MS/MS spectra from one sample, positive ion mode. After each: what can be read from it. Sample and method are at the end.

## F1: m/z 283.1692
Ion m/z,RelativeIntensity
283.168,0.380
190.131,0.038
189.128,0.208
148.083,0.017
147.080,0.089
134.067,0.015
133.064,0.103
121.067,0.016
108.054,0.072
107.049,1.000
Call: Ion C19H23O2+, likely [M+H]+ of C19H22O2; structure open. A better scan would help confirm this. Retention 3.5 min.
Annotated peaks: 107.049 C7H7O+; 133.064 C9H9O+; 147.080 C10H11O+; 283.168 precursor

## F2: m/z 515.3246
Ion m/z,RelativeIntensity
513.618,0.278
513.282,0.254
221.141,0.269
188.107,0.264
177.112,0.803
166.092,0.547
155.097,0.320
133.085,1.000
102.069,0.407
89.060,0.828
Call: Tentative composition C23H48NO11+. What was isolated is the M+1 isotope of that ion. Retention 3.7 min.

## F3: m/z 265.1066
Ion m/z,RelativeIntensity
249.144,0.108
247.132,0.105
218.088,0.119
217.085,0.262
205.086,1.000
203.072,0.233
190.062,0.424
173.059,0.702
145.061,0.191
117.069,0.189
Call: The ion is C14H17O5+. A better scan would help confirm this. Retention 3.5 min.
Annotated peaks: 117.069 C9H9+; 173.059 C11H9O2+; 190.062 C11H10O3+•; 205.086 C12H13O3+; 217.085 C13H13O3+

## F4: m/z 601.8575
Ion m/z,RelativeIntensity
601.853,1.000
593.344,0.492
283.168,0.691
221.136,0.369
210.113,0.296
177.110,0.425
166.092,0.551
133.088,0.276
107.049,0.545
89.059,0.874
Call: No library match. No formula scored well. By mass alone: 107.049 C7H7O+, 89.059 C4H9O2+. Often a marker: 89.059 (polyethylene glycol unit); isomers are possible. Retention 3.5 min.

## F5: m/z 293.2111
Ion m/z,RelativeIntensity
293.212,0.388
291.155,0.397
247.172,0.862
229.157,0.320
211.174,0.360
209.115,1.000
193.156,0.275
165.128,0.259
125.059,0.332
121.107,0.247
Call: Ion C18H29O3+, likely [M+H]+ of C18H28O3; structure open. Retention 3.7 min.

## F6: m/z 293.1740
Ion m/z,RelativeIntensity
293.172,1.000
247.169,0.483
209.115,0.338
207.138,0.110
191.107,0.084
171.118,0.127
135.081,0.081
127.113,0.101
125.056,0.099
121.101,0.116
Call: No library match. No formula scored well. By mass alone: 121.101 C9H13+. Retention 3.7 min.

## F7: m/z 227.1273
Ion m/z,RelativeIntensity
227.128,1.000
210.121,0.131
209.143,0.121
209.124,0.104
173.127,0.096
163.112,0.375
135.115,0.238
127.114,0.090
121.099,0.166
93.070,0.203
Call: The ion is C12H19O4+. A better scan would help confirm this. Retention 3.5 min.

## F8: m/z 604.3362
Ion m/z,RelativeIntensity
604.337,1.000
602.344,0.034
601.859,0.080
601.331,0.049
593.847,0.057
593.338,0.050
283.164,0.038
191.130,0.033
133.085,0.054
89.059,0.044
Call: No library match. No formula scored well. By mass alone: 133.085 C6H13O3+, 89.059 C4H9O2+. Often a marker: 133.085 (polyethylene glycol unit), 89.059 (polyethylene glycol unit); isomers are possible. Retention 3.5 min.

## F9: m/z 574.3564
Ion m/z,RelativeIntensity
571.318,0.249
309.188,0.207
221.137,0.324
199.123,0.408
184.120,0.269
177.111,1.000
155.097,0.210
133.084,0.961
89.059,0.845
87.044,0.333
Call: Tentative composition C29H52NO10+. A better scan would help confirm this. Retention 3.6 min.

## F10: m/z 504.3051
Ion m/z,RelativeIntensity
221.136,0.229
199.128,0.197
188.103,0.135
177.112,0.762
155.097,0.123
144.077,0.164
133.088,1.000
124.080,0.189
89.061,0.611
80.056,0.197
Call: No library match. No formula scored well. Retention 3.7 min.

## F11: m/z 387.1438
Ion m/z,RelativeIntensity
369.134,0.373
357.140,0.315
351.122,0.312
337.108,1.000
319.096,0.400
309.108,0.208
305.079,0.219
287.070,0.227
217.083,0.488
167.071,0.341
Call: Ion C21H23O7+, likely [M+H]+ of C21H22O7; structure open. Retention 3.6 min.

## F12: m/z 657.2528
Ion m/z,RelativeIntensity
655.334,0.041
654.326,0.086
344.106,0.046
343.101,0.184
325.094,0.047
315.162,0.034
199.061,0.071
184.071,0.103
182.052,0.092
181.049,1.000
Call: Tentative composition C34H41O13+. A better scan would help confirm this. Retention 3.6 min.
Annotated peaks: 181.049 C9H9O4+; 343.101 C15H19O9+

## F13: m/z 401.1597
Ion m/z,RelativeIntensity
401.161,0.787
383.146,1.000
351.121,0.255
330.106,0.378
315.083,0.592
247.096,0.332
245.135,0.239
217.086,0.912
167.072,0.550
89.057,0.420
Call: The ion is C22H25O7+. Retention 3.5 min.

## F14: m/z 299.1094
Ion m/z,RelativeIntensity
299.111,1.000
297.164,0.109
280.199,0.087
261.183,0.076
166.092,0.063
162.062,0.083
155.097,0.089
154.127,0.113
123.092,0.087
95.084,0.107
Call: Tentative composition C12H20NaO7+. A better scan would help confirm this. Retention 3.6 min.

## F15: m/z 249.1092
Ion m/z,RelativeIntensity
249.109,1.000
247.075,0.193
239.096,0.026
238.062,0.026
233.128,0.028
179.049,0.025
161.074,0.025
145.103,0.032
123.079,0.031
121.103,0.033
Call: Tentative composition C12H18NaO4+. A better scan would help confirm this. Retention 3.5 min.

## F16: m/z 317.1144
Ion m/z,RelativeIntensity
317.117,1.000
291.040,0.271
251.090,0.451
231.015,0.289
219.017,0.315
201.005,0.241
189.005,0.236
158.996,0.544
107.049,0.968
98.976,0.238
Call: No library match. No formula scored well. By mass alone: 107.049 C7H7O+. Retention 3.5 min.

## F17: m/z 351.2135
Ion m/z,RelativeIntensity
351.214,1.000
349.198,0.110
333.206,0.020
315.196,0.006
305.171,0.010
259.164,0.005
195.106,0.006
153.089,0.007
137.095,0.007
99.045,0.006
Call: Tentative composition C18H32NaO5+. A better scan would help confirm this. Retention 3.6 min.

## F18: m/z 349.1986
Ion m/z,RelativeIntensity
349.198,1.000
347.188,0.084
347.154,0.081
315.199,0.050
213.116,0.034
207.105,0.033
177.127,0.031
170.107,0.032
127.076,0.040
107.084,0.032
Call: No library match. No formula scored well. Retention 3.4 min.

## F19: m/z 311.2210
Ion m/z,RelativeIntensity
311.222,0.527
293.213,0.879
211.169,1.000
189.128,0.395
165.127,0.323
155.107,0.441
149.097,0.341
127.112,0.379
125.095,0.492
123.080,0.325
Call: The ion is C18H31O4+. A better scan would help confirm this. Retention 3.6 min.

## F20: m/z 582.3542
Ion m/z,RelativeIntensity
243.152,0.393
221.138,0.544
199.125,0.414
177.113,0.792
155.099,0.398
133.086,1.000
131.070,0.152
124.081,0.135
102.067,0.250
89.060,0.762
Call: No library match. No formula scored well. By mass alone: 133.086 C6H13O3+, 131.070 C6H11O3+, 89.060 C4H9O2+. Often a marker: 133.086 (polyethylene glycol unit), 89.060 (polyethylene glycol unit); isomers are possible. Retention 3.5 min.

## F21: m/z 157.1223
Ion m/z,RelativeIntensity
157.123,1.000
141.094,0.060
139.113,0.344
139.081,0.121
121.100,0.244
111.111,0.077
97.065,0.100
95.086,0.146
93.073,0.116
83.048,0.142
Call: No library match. No formula scored well. By mass alone: 97.065 C6H9O+, 95.086 C7H11+. Retention 3.6 min.

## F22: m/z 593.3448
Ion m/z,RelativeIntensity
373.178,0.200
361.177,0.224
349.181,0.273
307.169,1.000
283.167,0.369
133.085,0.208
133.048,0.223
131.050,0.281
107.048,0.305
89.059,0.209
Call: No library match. No formula scored well. By mass alone: 89.059 C4H9O2+. Often a marker: 89.059 (polyethylene glycol unit); isomers are possible. Retention 3.5 min.

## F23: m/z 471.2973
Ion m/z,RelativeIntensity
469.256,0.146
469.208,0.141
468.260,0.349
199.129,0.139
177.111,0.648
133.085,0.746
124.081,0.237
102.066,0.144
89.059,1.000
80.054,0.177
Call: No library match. No formula scored well. By mass alone: 102.066 C3H8N3O+, 89.059 C4H9O2+. Often a marker: 89.059 (polyethylene glycol unit); isomers are possible. Retention 3.6 min.

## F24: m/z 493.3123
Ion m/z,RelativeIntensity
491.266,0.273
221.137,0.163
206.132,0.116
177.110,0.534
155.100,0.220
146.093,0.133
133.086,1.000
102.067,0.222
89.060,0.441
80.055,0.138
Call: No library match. No formula scored well. By mass alone: 133.086 C6H13O3+. Often a marker: 133.086 (polyethylene glycol unit); isomers are possible. Retention 3.6 min.

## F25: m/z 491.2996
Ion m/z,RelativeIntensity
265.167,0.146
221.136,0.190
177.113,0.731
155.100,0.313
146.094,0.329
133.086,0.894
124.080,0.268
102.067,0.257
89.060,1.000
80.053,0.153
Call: Tentative composition C28H43O7+. A better scan would help confirm this. Retention 3.7 min.

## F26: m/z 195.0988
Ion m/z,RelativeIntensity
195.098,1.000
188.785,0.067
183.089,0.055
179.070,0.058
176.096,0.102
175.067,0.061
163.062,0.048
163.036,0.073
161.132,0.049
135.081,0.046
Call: Tentative composition C9H16NaO3+. A better scan would help confirm this. Retention 3.6 min.

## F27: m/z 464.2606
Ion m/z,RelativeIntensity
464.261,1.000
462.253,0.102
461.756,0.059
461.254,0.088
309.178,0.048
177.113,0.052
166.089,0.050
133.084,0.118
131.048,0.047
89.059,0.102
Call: Tentative composition C23H39NNaO7+. This ion alone may not settle the call. Retention 3.4 min.

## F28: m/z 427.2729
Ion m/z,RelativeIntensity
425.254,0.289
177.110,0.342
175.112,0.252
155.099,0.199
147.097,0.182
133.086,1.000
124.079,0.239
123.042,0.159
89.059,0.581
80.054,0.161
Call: Tentative composition C20H43O7S+. A better scan would help confirm this. Retention 3.5 min.

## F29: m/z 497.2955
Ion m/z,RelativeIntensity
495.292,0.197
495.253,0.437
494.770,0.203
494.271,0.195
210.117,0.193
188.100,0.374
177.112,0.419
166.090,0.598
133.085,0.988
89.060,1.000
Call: Ion C23H45O11+, likely [M+H]+ of C23H44O11; structure open. Retention 3.5 min.

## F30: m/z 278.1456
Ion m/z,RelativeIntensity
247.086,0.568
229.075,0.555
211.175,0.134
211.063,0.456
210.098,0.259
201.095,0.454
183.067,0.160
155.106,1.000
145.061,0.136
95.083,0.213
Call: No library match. No formula scored well. By mass alone: 155.106 C9H15O2+. Retention 3.6 min.

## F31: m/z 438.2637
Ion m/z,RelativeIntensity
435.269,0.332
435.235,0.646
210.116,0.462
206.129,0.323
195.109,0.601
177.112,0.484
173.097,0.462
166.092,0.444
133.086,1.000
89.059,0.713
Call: Tentative composition C27H36NO4+. Retention 3.5 min.

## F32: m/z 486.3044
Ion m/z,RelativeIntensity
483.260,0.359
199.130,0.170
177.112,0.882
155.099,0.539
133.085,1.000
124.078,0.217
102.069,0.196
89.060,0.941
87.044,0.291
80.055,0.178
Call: Tentative composition C25H44NO8+. A better scan would help confirm this. Retention 3.5 min.
Annotated peaks: 87.044 C4H7O2+; 89.060 C4H9O2+; 133.085 C6H13O3+; 177.112 C8H17O4+

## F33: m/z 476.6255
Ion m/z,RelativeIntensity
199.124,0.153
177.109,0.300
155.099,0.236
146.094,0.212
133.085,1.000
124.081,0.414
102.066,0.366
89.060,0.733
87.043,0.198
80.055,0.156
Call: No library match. No formula scored well. By mass alone: 133.085 C6H13O3+, 102.066 C3H8N3O+, 89.060 C4H9O2+. Often a marker: 133.085 (polyethylene glycol unit), 89.060 (polyethylene glycol unit); isomers are possible. Retention 3.6 min.

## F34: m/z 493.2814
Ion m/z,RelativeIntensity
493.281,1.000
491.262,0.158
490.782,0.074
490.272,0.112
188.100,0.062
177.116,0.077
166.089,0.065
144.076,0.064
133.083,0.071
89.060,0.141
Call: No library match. No formula scored well. By mass alone: 144.076 C5H10N3O2+, 89.060 C4H9O2+. Often a marker: 89.060 (polyethylene glycol unit); isomers are possible. Retention 3.6 min.
